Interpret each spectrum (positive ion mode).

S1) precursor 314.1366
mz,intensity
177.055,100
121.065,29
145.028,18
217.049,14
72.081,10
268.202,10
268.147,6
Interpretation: Tentatively feruloyltyramine, COc1cc(C=CC(=O)NCCc2ccc(O)cc2)ccc1O (C18H19NO4, [M+H]+). (p = 0.53). Observed at 249 s.
Chance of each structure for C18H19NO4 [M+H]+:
- feruloyltyramine, COc1cc(C=CC(=O)NCCc2ccc(O)cc2)ccc1O 53%
- COc1cc(C=CC(=O)Oc2ccc(CCN)cc2)ccc1O 4%
- something else 43%
Peak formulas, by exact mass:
- m/z 217.049 C12H9O4+ (loss of C6H11N)
- m/z 177.055 C10H9O3+ (loss of C8H11NO)
- m/z 145.028 C9H5O2+ (loss of C9H15NO2)
- m/z 121.065 C8H9O+ (loss of C10H11NO3)
- m/z 72.081 C4H10N+

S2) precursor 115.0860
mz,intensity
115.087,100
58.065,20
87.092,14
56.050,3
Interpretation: Tentatively 1,3-Dimethyl-2-imidazolidinone, CN1CCN(C)C1=O (C5H10N2O, [M+H]+). (p = 0.68). Observed at 246 s.
Chance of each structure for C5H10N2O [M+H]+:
- 1,3-Dimethyl-2-imidazolidinone, CN1CCN(C)C1=O 68%
- 1-methylpiperazin-2-one, CN1CCNCC1=O 7%
- something else 25%
Peak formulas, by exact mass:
- m/z 115.087 C5H11N2O+ precursor
- m/z 87.092 C4H11N2+ (loss of CO)
- m/z 58.065 C3H8N+ (loss of C2H3NO)
- m/z 56.050 C3H6N+ (loss of C2H5NO)

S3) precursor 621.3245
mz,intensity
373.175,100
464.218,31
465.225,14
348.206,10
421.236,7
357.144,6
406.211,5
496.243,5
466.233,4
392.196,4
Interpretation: Tentative composition C34H45N4O7+. (p = 0.74). Observed at 247 s.
Peak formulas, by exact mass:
- m/z 496.243 C27H34N3O6+ (loss of C7H11NO)
- m/z 466.233 C26H32N3O5+ (loss of C8H13NO2)
- m/z 464.218 C26H30N3O5+ (loss of C8H15NO2)
- m/z 421.236 C27H33O4+
- m/z 406.211 C24H28N3O3+
- m/z 392.196 C23H26N3O3+
- m/z 373.175 C20H25N2O5+
- m/z 357.144 C19H21N2O5+
- m/z 348.206 C22H26N3O+

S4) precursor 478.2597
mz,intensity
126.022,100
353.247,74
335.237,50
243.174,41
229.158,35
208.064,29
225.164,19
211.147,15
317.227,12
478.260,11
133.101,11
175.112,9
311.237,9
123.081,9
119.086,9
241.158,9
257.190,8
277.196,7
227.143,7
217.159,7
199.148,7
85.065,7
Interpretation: C26H40NO5S+; most likely C26H43NO7S as [M+H-2H2O]+. No structure assigned. Class: Steroids and steroid derivatives. (p = 0.73). Observed at 257 s.
Chance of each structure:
- CC(CCC(=O)NCCS(=O)(=O)O)C1CCC2C3C=CC4CC(=O)CCC4(C)C3CC(O)C12C as [M+H-H2O]+ (in silico) 7%
- CC(CCC(=O)NCCS(=O)(=O)O)C1CCC2=C3CCC4CC(=O)CCC4(C)C3C=CC21C as [M+H]+ (in silico) 4%
- something else 89%
Peak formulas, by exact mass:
- m/z 478.260 C26H40NO5S+ precursor
- m/z 353.247 C24H33O2+ (loss of C2H7NO3S)
- m/z 335.237 C24H31O+ (loss of C2H9NO4S)
- m/z 317.227 C24H29+ (loss of C2H11NO5S)
- m/z 311.237 C22H31O+ (loss of C4H9NO4S)
- m/z 277.196 C21H25+
- m/z 257.190 C18H25O+
- m/z 243.174 C17H23O+
- m/z 241.158 C17H21O+
- m/z 229.158 C16H21O+
- m/z 227.143 C16H19O+
- m/z 225.164 C17H21+
- m/z 217.159 C15H21O+
- m/z 211.147 C16H19+
- m/z 208.064 C7H14NO4S+
- m/z 199.148 C15H19+
- m/z 175.112 C12H15O+
- m/z 133.101 C10H13+
- m/z 126.022 C2H8NO3S+
- m/z 123.081 C8H11O+
- m/z 119.086 C9H11+
- m/z 85.065 C5H9O+

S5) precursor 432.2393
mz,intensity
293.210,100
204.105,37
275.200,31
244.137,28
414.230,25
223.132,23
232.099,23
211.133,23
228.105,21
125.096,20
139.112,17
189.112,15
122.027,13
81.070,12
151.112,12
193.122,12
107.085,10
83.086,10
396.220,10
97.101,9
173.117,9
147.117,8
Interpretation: Tentative composition C21H38NO6S+. (p = 0.69). Observed at 254 s.
Peak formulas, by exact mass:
- m/z 414.230 C21H36NO5S+ (loss of H2O)
- m/z 396.220 C21H34NO4S+ (loss of 2 H2O)
- m/z 293.210 C18H29O3+ (loss of C3H9NO3S)
- m/z 275.200 C18H27O2+ (loss of C3H11NO4S)
- m/z 244.137 C12H22NO2S+ (loss of C9H16O4)
- m/z 232.099 C10H18NO3S+
- m/z 228.105 C11H18NO2S+
- m/z 223.132 C13H19O3+
- m/z 211.133 C12H19O3+
- m/z 204.105 C9H18NO2S+
- m/z 193.122 C12H17O2+
- m/z 189.112 C9H17O4+
- m/z 173.117 C9H17O3+
- m/z 151.112 C10H15O+
- m/z 147.117 C11H15+
- m/z 139.112 C9H15O+
- m/z 125.096 C8H13O+
- m/z 122.027 C3H8NO2S+
- m/z 107.085 C8H11+
- m/z 97.101 C7H13+
- m/z 83.086 C6H11+
- m/z 81.070 C6H9+

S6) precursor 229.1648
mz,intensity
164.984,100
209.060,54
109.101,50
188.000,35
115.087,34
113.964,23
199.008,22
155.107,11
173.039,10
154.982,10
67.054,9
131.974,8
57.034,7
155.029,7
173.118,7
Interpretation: Ion formula C10H21N4O2+; adduct and structure open. A better scan would help confirm this. Much of the strong signal is not assigned to this ion. Observed at 246 s.

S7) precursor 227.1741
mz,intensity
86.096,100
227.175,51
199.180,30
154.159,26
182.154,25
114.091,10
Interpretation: Tentatively Cyclo(L-leucyl-leucyl), CC(C)CC1NC(=O)C(CC(C)C)NC1=O or a related isomer (C12H22N2O2, [M+H]+). (p = 0.50). Observed at 250 s.
Chance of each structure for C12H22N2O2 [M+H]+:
- Cyclo(L-leucyl-leucyl), CC(C)CC1NC(=O)C(CC(C)C)NC1=O 50%
- Cyclo-(Leu-Ile), CCC(C)C1N=C(O)C(CC(C)C)N=C1O 4%
- something else 46%
Peak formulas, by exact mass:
- m/z 227.175 C12H23N2O2+ precursor
- m/z 199.180 C11H23N2O+ (loss of CO)
- m/z 182.154 C11H20NO+ (loss of CH3NO)
- m/z 154.159 C10H20N+ (loss of C2H3NO2)
- m/z 114.091 C6H12NO+ (loss of C6H11NO)
- m/z 86.096 C5H12N+ (loss of C7H11NO2)

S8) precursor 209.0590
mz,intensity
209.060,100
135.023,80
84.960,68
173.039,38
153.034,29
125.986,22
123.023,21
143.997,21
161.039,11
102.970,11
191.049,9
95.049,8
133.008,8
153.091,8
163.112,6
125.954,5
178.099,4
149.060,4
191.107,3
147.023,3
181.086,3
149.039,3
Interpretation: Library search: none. No confident formula. Mass differences fit H2O to 191.049, 2 H2O to 173.039. By mass alone: 95.049 C6H7O+. Observed at 251 s.

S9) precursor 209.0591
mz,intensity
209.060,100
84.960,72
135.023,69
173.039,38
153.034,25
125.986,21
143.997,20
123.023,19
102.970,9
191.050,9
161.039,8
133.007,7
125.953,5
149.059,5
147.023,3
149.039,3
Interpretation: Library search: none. No confident formula. Mass differences fit H2O to 191.050, 2 H2O to 173.039. Observed at 257 s.

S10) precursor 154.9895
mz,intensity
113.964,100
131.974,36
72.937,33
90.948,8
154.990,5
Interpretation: Likely inorganic or metal-containing ion. (p = 0.80). Observed at 243 s.

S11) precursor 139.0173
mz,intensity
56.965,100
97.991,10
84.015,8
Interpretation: Probably not a sample metabolite as such: calcium adduct ion, CaC4H7N2O+. (p = 0.92). Observed at 253 s.

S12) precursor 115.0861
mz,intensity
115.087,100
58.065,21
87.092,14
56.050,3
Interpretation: Tentatively 1,3-Dimethyl-2-imidazolidinone, CN1CCN(C)C1=O (C5H10N2O, [M+H]+). (p = 0.68). Observed at 257 s.
Chance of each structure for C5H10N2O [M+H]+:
- 1,3-Dimethyl-2-imidazolidinone, CN1CCN(C)C1=O 68%
- 1-methylpiperazin-2-one, CN1CCNCC1=O 7%
- something else 25%
Peak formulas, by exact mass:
- m/z 115.087 C5H11N2O+ precursor
- m/z 87.092 C4H11N2+ (loss of CO)
- m/z 58.065 C3H8N+ (loss of C2H3NO)
- m/z 56.050 C3H6N+ (loss of C2H5NO)

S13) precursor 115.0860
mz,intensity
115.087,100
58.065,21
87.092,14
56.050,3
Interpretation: Tentatively 1,3-Dimethyl-2-imidazolidinone, CN1CCN(C)C1=O (C5H10N2O, [M+H]+). (p = 0.68). Observed at 241 s.
Chance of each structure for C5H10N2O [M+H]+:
- 1,3-Dimethyl-2-imidazolidinone, CN1CCN(C)C1=O 68%
- 1-methylpiperazin-2-one, CN1CCNCC1=O 7%
- something else 25%
Peak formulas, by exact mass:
- m/z 115.087 C5H11N2O+ precursor
- m/z 87.092 C4H11N2+ (loss of CO)
- m/z 58.065 C3H8N+ (loss of C2H3NO)
- m/z 56.050 C3H6N+ (loss of C2H5NO)

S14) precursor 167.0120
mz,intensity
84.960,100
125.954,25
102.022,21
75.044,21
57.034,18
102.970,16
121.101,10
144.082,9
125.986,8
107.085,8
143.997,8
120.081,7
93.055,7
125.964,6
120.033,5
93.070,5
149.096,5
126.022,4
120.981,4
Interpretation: Likely inorganic or metal-containing ion. A better scan would help confirm this. (p = 0.78). Observed at 243 s.

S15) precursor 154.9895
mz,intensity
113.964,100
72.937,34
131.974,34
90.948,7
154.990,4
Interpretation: Likely inorganic or metal-containing ion. (p = 0.80). Observed at 255 s.

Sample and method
Species: Ursus arctos
MS platform: Q Exactive
Method: LC-MS/MS, Q Exactive, DDA
Material: feces
Extract: 50% methanol
Title: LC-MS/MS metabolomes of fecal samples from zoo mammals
Tags: Feces
MassIVE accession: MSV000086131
